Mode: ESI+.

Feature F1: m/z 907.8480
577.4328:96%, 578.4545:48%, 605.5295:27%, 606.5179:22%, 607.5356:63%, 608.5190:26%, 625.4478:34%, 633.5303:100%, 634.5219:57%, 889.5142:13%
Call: Ion formula probably C57H112NO6+. What was isolated is the M+1 isotope of that ion. It comes off at 27.8 min.

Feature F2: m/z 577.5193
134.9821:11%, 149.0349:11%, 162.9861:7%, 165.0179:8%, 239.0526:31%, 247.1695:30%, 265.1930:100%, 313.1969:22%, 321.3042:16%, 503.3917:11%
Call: Ion formula probably C37H69O4+. It comes off at 27.6 min.
Peaks: m/z 247.1695 C16H23O2+ | m/z 265.1930 C20H25+

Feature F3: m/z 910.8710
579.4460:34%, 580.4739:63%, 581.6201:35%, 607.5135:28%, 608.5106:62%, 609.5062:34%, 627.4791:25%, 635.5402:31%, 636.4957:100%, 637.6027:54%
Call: Ion formula probably C57H114NO6+. What was isolated is the M+2 isotope of that ion. It comes off at 27.5 min.

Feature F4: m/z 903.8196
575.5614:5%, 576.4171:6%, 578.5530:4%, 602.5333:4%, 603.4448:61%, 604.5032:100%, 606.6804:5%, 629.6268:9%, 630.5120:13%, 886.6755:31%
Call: Ion formula probably C57H108NO6+. What was isolated is the M+1 isotope of that ion. It comes off at 27.5 min.

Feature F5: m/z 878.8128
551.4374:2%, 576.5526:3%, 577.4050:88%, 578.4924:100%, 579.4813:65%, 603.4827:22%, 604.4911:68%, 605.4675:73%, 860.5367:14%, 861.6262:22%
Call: Ion formula probably C55H108NO6+. This scan alone may not settle the call. Much of the strong signal is not assigned to this ion. It comes off at 27.7 min.

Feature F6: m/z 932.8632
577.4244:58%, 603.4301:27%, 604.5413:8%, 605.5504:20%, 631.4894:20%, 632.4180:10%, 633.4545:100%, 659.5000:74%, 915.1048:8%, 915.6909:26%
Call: Ion formula probably C59H114NO6+. Much of the strong signal is not assigned to this ion. It comes off at 27.6 min.

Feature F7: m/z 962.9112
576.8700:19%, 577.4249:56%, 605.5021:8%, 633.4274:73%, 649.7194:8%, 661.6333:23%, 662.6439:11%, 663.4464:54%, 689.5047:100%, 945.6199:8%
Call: Ion formula probably C61H120NO6+. Much of the strong signal is not assigned to this ion. It comes off at 27.8 min.

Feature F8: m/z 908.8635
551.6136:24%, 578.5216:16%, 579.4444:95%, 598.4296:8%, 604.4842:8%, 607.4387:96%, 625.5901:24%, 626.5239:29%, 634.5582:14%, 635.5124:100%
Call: Ion formula probably C57H114NO6+. Much of the strong signal is not assigned to this ion. It comes off at 27.6 min.

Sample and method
Sample origin: Mus musculus
MS platform: LTQ-FT Thermo Scientific
Sample metadata: method: phospholipid positive mode LC-MS, FT-ICR; genotype: wild type; material: hepatocyte lipid droplets; treatment: fed high-fat diet
Project: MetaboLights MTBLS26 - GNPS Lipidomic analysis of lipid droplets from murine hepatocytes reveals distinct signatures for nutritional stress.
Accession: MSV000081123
